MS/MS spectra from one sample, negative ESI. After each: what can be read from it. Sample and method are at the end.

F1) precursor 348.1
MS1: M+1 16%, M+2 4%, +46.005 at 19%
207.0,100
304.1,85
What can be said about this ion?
Tentatively Ampicillin, CC1(C)SC2C(NC(=O)C(N)c3ccccc3)C(=O)N2C1C(=O)O or a related isomer (C16H19N3O4S, [M-H]-). This scan alone may not settle the call. Retention 10.3 min. Energy setting: 35.
Chance of each structure for C16H19N3O4S [M-H]-: Ampicillin, CC1(C)SC2C(NC(=O)C(N)c3ccccc3)C(=O)N2C1C(=O)O, p=0.54 | Penicillin T, CC1(C)SC2C(NC(=O)Cc3ccc(N)cc3)C(=O)N2C1C(=O)O, p=0.04 | other, p=0.42

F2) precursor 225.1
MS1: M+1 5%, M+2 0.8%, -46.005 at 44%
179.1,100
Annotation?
Tentative composition C7H13O8-. This ion alone may not settle the call. Retention 10.3 min. Energy setting: 35.

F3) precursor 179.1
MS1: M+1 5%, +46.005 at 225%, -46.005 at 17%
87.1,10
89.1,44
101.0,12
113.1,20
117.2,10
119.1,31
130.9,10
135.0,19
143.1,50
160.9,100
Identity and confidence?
Tentative composition C6H11O6-. This scan alone may not settle the call. Retention 10.3 min. Energy setting: 35.

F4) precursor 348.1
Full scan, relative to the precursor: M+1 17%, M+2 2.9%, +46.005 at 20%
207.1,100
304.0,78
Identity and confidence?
Tentative composition C16H18N3O4S-. This scan alone may not settle the call. Retention 10.3 min. Energy setting: 35.

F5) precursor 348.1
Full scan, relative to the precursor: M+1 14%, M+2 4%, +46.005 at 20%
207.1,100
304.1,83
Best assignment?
Tentative composition C16H18N3O4S-. This scan alone may not settle the call. Retention 10.4 min. Energy setting: 35.

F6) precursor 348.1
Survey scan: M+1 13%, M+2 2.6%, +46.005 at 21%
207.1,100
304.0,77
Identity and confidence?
Tentatively Ampicillin, CC1(C)SC2C(NC(=O)C(N)c3ccccc3)C(=O)N2C1C(=O)O or a related isomer (C16H19N3O4S, [M-H]-). Retention 10.4 min. Energy setting: 35.
Chance of each structure for C16H19N3O4S [M-H]-: Ampicillin, CC1(C)SC2C(NC(=O)C(N)c3ccccc3)C(=O)N2C1C(=O)O, p=0.32 | other, p=0.68

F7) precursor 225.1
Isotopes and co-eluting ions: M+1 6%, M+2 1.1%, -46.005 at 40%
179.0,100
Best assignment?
Tentative composition C7H13O8-. This ion alone may not settle the call. Retention 10.4 min. Energy setting: 35.

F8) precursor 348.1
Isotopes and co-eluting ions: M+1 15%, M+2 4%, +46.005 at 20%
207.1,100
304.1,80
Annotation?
Tentatively Ampicillin, CC1(C)SC2C(NC(=O)C(N)c3ccccc3)C(=O)N2C1C(=O)O or a related isomer (C16H19N3O4S, [M-H]-). This scan alone may not settle the call. Retention 10.4 min. Energy setting: 35.
Chance of each structure for C16H19N3O4S [M-H]-: Ampicillin, CC1(C)SC2C(NC(=O)C(N)c3ccccc3)C(=O)N2C1C(=O)O, p=0.68 | Penicillin T, CC1(C)SC2C(NC(=O)Cc3ccc(N)cc3)C(=O)N2C1C(=O)O, p=0.03 | other, p=0.29

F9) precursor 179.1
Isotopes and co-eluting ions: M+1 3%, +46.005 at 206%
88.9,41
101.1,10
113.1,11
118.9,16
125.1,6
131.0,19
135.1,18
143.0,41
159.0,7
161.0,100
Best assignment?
Tentative composition C6H11O6-. This scan alone may not settle the call. Retention 10.4 min. Energy setting: 35.

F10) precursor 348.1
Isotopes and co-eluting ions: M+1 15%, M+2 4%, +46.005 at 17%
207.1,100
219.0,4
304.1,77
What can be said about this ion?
Tentatively Ampicillin, CC1(C)SC2C(NC(=O)C(N)c3ccccc3)C(=O)N2C1C(=O)O or a related isomer (C16H19N3O4S, [M-H]-). This scan alone may not settle the call. Retention 10.4 min. Energy setting: 35.
Chance of each structure for C16H19N3O4S [M-H]-: Ampicillin, CC1(C)SC2C(NC(=O)C(N)c3ccccc3)C(=O)N2C1C(=O)O, p=0.68 | Penicillin T, CC1(C)SC2C(NC(=O)Cc3ccc(N)cc3)C(=O)N2C1C(=O)O, p=0.03 | other, p=0.29

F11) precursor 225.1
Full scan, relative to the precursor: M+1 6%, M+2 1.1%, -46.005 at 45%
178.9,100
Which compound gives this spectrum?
Tentative composition C7H13O8-. This ion alone may not settle the call. Retention 10.5 min. Energy setting: 35.

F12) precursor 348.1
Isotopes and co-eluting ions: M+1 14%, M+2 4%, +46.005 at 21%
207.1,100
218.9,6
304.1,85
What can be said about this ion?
Tentative composition C16H18N3O4S-. This scan alone may not settle the call. Retention 10.5 min. Energy setting: 35.

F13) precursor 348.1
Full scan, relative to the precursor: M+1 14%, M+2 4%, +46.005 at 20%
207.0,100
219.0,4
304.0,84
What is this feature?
Tentatively Ampicillin, CC1(C)SC2C(NC(=O)C(N)c3ccccc3)C(=O)N2C1C(=O)O or a related isomer (C16H19N3O4S, [M-H]-). This scan alone may not settle the call. Retention 10.5 min. Energy setting: 35.
Chance of each structure for C16H19N3O4S [M-H]-: Ampicillin, CC1(C)SC2C(NC(=O)C(N)c3ccccc3)C(=O)N2C1C(=O)O, p=0.68 | Penicillin T, CC1(C)SC2C(NC(=O)Cc3ccc(N)cc3)C(=O)N2C1C(=O)O, p=0.03 | other, p=0.29

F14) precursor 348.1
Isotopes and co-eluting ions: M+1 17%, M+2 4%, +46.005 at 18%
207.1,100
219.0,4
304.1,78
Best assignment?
Tentatively Ampicillin, CC1(C)SC2C(NC(=O)C(N)c3ccccc3)C(=O)N2C1C(=O)O or a related isomer (C16H19N3O4S, [M-H]-). This scan alone may not settle the call. Retention 10.6 min. Energy setting: 35.
Chance of each structure for C16H19N3O4S [M-H]-: Ampicillin, CC1(C)SC2C(NC(=O)C(N)c3ccccc3)C(=O)N2C1C(=O)O, p=0.68 | Penicillin T, CC1(C)SC2C(NC(=O)Cc3ccc(N)cc3)C(=O)N2C1C(=O)O, p=0.03 | other, p=0.29

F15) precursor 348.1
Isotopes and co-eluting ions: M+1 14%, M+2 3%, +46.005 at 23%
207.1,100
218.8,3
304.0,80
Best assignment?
Tentatively Ampicillin, CC1(C)SC2C(NC(=O)C(N)c3ccccc3)C(=O)N2C1C(=O)O or a related isomer (C16H19N3O4S, [M-H]-). This scan alone may not settle the call. Retention 10.6 min. Energy setting: 35.
Chance of each structure for C16H19N3O4S [M-H]-: Ampicillin, CC1(C)SC2C(NC(=O)C(N)c3ccccc3)C(=O)N2C1C(=O)O, p=0.56 | CC1(C)SC2CN(NC(=O)Cc3ccccc3)C(=O)N2C1C(=O)O, p=0.06 | Penicillin T, CC1(C)SC2C(NC(=O)Cc3ccc(N)cc3)C(=O)N2C1C(=O)O, p=0.06 | cephradine, CC1=C(C(=O)O)N2C(=O)C(NC(=O)C(N)C3=CCC=CC3)C2SC1, p=0.04 | other, p=0.28

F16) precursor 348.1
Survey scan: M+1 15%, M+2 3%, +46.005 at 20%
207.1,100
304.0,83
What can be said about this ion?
Tentatively Ampicillin, CC1(C)SC2C(NC(=O)C(N)c3ccccc3)C(=O)N2C1C(=O)O or a related isomer (C16H19N3O4S, [M-H]-). This scan alone may not settle the call. Retention 10.6 min. Energy setting: 35.
Chance of each structure for C16H19N3O4S [M-H]-: Ampicillin, CC1(C)SC2C(NC(=O)C(N)c3ccccc3)C(=O)N2C1C(=O)O, p=0.56 | CC1(C)SC2CN(NC(=O)Cc3ccccc3)C(=O)N2C1C(=O)O, p=0.06 | Penicillin T, CC1(C)SC2C(NC(=O)Cc3ccc(N)cc3)C(=O)N2C1C(=O)O, p=0.06 | cephradine, CC1=C(C(=O)O)N2C(=O)C(NC(=O)C(N)C3=CCC=CC3)C2SC1, p=0.04 | other, p=0.28

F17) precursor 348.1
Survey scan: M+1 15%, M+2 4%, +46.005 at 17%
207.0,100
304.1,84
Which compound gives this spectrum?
Tentatively Ampicillin, CC1(C)SC2C(NC(=O)C(N)c3ccccc3)C(=O)N2C1C(=O)O or a related isomer (C16H19N3O4S, [M-H]-). This scan alone may not settle the call. Retention 10.7 min. Energy setting: 35.
Chance of each structure for C16H19N3O4S [M-H]-: Ampicillin, CC1(C)SC2C(NC(=O)C(N)c3ccccc3)C(=O)N2C1C(=O)O, p=0.56 | CC1(C)SC2CN(NC(=O)Cc3ccccc3)C(=O)N2C1C(=O)O, p=0.06 | Penicillin T, CC1(C)SC2C(NC(=O)Cc3ccc(N)cc3)C(=O)N2C1C(=O)O, p=0.06 | cephradine, CC1=C(C(=O)O)N2C(=O)C(NC(=O)C(N)C3=CCC=CC3)C2SC1, p=0.04 | other, p=0.28

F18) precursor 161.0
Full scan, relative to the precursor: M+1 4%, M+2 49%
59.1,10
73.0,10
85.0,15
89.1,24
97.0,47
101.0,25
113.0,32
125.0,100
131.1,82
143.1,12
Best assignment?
Tentative composition C6H3Cl2O-. Possibly formed in the source. Retention 10.9 min. Energy setting: 35.

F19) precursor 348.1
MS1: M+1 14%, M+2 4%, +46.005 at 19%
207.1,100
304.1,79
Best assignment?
Tentatively Ampicillin, CC1(C)SC2C(NC(=O)C(N)c3ccccc3)C(=O)N2C1C(=O)O or a related isomer (C16H19N3O4S, [M-H]-). This scan alone may not settle the call. Retention 11.0 min. Energy setting: 35.
Chance of each structure for C16H19N3O4S [M-H]-: Ampicillin, CC1(C)SC2C(NC(=O)C(N)c3ccccc3)C(=O)N2C1C(=O)O, p=0.68 | Penicillin T, CC1(C)SC2C(NC(=O)Cc3ccc(N)cc3)C(=O)N2C1C(=O)O, p=0.03 | other, p=0.29

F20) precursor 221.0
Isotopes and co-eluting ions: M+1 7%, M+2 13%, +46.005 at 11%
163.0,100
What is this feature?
Tentative composition C8H5Cl2O3-. The selected precursor is its M+2 isotope peak. Retention 11.0 min. Energy setting: 35.

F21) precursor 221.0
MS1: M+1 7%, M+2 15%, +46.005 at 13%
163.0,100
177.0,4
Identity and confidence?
Ion formula C8H5Cl2O3-; adduct and structure open. The selected precursor is its M+2 isotope peak. Retention 11.0 min. Energy setting: 35.

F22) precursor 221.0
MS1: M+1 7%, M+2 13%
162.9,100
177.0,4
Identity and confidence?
Tentative composition C8H5Cl2O3-. The selected precursor is its M+2 isotope peak. Retention 11.0 min. Energy setting: 35.

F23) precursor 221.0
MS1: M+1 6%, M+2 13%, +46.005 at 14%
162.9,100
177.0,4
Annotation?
Tentative composition C8H5Cl2O3-. The selected precursor is its M+2 isotope peak. Retention 11.1 min. Energy setting: 35.

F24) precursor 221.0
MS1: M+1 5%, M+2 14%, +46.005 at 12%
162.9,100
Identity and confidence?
Tentative composition C8H5Cl2O3-. The selected precursor is its M+2 isotope peak. Retention 11.1 min. Energy setting: 35.

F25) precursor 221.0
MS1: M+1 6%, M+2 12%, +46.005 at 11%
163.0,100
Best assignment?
Tentative composition C8H5Cl2O3-. The selected precursor is its M+2 isotope peak. Retention 11.2 min. Energy setting: 35.

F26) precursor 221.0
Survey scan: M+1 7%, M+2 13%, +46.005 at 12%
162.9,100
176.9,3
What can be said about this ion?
Tentative composition C8H5Cl2O3-. The selected precursor is its M+2 isotope peak. Retention 11.2 min. Energy setting: 35.

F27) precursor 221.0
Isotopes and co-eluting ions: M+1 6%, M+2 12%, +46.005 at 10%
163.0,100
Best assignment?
Tentative composition C8H5Cl2O3-. The selected precursor is its M+2 isotope peak. Retention 11.2 min. Energy setting: 35.

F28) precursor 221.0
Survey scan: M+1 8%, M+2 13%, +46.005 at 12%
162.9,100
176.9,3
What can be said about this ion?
Tentative composition C8H5Cl2O3-. The selected precursor is its M+2 isotope peak. Retention 11.3 min. Energy setting: 35.

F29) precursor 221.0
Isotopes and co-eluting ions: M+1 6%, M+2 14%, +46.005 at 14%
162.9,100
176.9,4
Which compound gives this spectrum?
Ion formula C8H5Cl2O3-; adduct and structure open. The selected precursor is its M+2 isotope peak. Retention 11.3 min. Energy setting: 35.

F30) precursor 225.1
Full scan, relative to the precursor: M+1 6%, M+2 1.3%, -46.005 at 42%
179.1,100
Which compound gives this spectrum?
Ion formula C7H13O8-; adduct and structure open. This scan alone may not settle the call. Retention 11.3 min. Energy setting: 35.

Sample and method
Listed for the study as a whole: Jatropha curcas, blank sample
Mass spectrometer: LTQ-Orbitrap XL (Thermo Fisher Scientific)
Sample: isolate: KDRI2022_SE15_JC0004; organism: Jatropha curcas; dev stage: stage 4; tissue: fruit
Study: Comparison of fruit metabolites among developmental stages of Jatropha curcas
